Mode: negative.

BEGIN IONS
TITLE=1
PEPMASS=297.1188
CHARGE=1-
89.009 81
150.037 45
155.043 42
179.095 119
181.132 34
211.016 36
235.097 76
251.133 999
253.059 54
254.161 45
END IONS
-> Ion formula probably C11H21O9-. This scan alone may not settle the call. Much of the strong signal is not assigned to this ion. Retention 27.5 min. Energy setting: 35.

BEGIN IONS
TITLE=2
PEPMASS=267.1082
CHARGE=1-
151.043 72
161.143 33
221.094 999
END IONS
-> Ion formula probably C10H19O8-. This scan alone may not settle the call. Much of the strong signal is not assigned to this ion. Retention 26.9 min. Energy setting: 35.

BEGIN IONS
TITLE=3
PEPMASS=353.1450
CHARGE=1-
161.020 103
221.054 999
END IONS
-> Ion formula probably C14H25O10-. This scan alone may not settle the call. Much of the strong signal is not assigned to this ion. Retention 27.6 min. Energy setting: 35.

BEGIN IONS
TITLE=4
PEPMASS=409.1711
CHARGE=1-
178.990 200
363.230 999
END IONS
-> Ion formula C17H29O11-; adduct and structure open. This scan alone may not settle the call. Much of the strong signal is not assigned to this ion. Retention 27.0 min. Energy setting: 35.

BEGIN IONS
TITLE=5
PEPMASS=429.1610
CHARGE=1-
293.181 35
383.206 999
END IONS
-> Ion formula probably C16H29O13-. Another ion of the same compound would help confirm this. Much of the strong signal is not assigned to this ion. Retention 27.4 min. Energy setting: 35.

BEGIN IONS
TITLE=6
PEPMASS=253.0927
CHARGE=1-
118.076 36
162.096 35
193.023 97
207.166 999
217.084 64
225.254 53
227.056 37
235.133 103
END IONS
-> Ion formula probably C9H17O8-. Much of the strong signal is not assigned to this ion. Retention 27.5 min. Energy setting: 35.

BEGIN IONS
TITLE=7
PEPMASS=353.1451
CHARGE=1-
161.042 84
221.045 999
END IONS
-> Tentatively CCCOC1OC(CO)C(O)C(O)C1OC1OCC(O)C(O)C1O or a related isomer (C14H26O10, [M-H]-). This scan alone may not settle the call. Retention 27.5 min. Energy setting: 35.
Peak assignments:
221.045 C11H9O5- (loss of C3H16O5)
Chance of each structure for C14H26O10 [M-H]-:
CCCOC1OC(CO)C(O)C(O)C1OC1OCC(O)C(O)C1O (0.57)
CC(C)OC1OC(COC2OCC(O)(CO)C2O)C(O)C(O)C1O (0.13)
CCCOC1OC(COC2OCC(O)C(O)C2O)C(O)C(O)C1O (0.05)
CC(C)OC1OC(COC2OCC(O)C(O)C2O)C(O)C(O)C1O (0.03)
not listed (0.22)

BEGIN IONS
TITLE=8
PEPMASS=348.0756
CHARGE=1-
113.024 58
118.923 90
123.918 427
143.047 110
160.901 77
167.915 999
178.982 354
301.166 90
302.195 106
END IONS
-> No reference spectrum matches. No confident formula. Retention 26.7 min. Energy setting: 35.

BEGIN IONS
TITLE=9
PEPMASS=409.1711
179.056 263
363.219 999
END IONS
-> Ion formula probably C17H29O11-. Much of the strong signal is not assigned to this ion. Retention 26.9 min. Energy setting: 35.

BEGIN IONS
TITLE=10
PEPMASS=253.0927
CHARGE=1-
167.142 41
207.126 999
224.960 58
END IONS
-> Ion formula probably C9H17O8-. Much of the strong signal is not assigned to this ion. Retention 27.4 min. Energy setting: 35.

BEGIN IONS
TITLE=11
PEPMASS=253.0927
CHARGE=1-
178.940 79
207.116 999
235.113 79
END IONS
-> Ion formula probably C9H17O8-. Much of the strong signal is not assigned to this ion. Retention 27.1 min. Energy setting: 35.

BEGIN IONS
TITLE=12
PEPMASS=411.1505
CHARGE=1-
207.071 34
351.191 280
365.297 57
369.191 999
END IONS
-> Ion formula probably C16H27O12-. This scan alone may not settle the call. Much of the strong signal is not assigned to this ion. Retention 27.2 min. Energy setting: 35.

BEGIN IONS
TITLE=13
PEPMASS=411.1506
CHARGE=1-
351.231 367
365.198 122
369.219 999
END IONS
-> Ion formula probably C16H27O12-. This scan alone may not settle the call. Much of the strong signal is not assigned to this ion. Retention 27.1 min. Energy setting: 35.

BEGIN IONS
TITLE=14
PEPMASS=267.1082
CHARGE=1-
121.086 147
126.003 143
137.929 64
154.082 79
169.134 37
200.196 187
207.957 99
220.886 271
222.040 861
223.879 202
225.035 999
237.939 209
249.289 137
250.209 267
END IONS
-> Ion formula probably C10H19O8-. This scan alone may not settle the call. Much of the strong signal is not assigned to this ion. Retention 26.9 min. Energy setting: 35.

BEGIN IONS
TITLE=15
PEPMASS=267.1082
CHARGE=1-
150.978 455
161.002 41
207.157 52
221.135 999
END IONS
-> Ion formula probably C10H19O8-. This scan alone may not settle the call. Much of the strong signal is not assigned to this ion. Retention 27.0 min. Energy setting: 35.

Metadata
Listed for the study as a whole: Petroselinum crispum, blank sample
Acquired on: LTQ-FT (Thermo Fisher Scientific)
Sample: organism: Petroselinum crispum; cultivar: Paramount; tissue: shoot; treatment: cultivation shelf grown
Data set: LC-MS analysis of parsley
